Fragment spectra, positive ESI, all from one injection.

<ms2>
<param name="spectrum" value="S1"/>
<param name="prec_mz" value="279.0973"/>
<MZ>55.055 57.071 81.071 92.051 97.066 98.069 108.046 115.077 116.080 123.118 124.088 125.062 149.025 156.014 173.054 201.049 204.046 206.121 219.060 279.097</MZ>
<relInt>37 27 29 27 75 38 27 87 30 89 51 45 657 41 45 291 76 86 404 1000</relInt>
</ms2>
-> Precursor loses C6H6 to 201.049. Low-mass fragments fit 173.054 C6H9N2O4+, 115.077 C6H11O2+, 55.055 C4H7+. Observed at 258 s.

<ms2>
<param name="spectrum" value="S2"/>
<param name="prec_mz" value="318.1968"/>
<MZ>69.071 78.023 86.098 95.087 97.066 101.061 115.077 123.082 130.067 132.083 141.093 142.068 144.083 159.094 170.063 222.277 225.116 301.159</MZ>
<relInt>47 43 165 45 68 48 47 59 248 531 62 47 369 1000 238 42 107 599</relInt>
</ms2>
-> Low-mass fragments fit 141.093 C8H13O2+, 123.082 C8H11O+, 97.066 C6H9O+, 86.098 C5H12N+. Commonly read as 86.098 (leucine or isoleucine immonium), though other structures fit. Observed at 257 s.

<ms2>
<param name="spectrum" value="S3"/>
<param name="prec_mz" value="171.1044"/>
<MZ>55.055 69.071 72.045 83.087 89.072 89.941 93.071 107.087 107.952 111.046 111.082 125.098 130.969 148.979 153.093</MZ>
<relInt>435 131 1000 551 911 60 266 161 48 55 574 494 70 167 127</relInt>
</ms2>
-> Precursor loses H2O to 153.093, CH2O2 to 125.098, C2H4O2 to 111.082. Low-mass fragments fit 111.082 C7H11O+, 107.087 C8H11+, 93.071 C7H9+, 83.087 C6H11+, 69.071 C5H9+, 55.055 C4H7+. Observed at 255 s.

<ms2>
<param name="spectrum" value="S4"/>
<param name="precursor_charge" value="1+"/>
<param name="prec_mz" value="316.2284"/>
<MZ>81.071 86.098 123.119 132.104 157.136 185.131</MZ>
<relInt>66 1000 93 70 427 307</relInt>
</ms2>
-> Low-mass fragments fit 86.098 C5H12N+, 81.071 C6H9+. Commonly read as 86.098 (leucine or isoleucine immonium), though other structures fit. Observed at 253 s.

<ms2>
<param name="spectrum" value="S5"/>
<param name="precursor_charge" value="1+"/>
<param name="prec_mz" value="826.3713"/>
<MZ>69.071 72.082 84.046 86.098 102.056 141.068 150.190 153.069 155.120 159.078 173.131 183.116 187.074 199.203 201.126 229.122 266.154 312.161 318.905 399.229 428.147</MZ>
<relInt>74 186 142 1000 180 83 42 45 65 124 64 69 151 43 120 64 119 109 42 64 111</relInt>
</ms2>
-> Low-mass fragments fit 102.056 C4H8NO2+, 86.098 C5H12N+, 84.046 C4H6NO+, 72.082 C4H10N+, 69.071 C5H9+. Commonly read as 86.098 (leucine or isoleucine immonium), though other structures fit. Observed at 253 s.

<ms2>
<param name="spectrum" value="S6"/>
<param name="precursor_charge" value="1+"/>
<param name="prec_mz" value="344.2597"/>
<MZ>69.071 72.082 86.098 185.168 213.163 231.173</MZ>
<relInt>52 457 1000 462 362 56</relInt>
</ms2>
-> Low-mass fragments fit 86.098 C5H12N+, 72.082 C4H10N+, 69.071 C5H9+. Commonly read as 86.098 (leucine or isoleucine immonium), though other structures fit. Observed at 257 s.

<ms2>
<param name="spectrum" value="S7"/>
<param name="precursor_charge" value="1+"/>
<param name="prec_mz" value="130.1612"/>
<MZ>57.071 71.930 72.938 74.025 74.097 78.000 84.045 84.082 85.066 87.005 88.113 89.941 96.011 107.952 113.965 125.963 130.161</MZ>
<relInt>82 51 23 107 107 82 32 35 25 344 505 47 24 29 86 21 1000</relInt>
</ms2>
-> Precursor loses C3H6 to 88.113, C4H8 to 74.097. Low-mass fragments fit 88.113 C5H14N+, 74.097 C4H12N+, 57.071 C4H9+. Observed at 257 s.

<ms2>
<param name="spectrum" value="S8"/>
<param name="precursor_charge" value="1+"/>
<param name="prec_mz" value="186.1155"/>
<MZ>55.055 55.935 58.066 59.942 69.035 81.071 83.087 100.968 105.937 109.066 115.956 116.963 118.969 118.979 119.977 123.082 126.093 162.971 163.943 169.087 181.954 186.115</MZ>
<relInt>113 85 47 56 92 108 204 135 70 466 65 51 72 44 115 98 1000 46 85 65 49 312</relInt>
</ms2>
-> Precursor loses C2H4O2 to 126.093. Low-mass fragments fit 123.082 C8H11O+, 109.066 C7H9O+, 83.087 C6H11+, 81.071 C6H9+, 55.055 C4H7+. Observed at 258 s.

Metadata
Species: Mus musculus
Mass spectrometer: Q Exactive
Data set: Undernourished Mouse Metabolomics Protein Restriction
